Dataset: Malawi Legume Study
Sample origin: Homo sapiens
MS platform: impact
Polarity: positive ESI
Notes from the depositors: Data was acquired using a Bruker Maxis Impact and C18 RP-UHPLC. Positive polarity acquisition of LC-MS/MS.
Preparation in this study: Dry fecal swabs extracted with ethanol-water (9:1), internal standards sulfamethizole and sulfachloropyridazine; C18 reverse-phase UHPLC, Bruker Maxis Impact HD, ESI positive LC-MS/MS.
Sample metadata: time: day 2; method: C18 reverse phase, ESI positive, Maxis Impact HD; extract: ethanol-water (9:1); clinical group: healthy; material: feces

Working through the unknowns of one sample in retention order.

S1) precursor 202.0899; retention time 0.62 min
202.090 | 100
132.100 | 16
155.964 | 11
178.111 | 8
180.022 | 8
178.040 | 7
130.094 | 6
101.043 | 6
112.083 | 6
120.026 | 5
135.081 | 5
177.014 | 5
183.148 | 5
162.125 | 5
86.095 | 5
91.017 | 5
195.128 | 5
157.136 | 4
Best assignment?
No annotation.

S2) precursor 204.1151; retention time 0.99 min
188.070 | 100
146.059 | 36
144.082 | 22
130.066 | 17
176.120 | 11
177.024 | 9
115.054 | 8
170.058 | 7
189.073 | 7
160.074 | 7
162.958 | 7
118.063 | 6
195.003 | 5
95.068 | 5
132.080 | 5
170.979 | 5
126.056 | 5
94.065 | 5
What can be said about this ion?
Mass differences fit CO to 176.120. Low-mass fragments fit 144.082 C10H10N+.

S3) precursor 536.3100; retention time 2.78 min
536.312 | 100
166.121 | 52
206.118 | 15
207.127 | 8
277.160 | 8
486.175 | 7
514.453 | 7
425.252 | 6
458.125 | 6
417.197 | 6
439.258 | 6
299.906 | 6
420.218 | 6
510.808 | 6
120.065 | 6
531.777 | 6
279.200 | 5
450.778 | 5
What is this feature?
Low-mass fragments fit 120.065 C4H10NO3+.
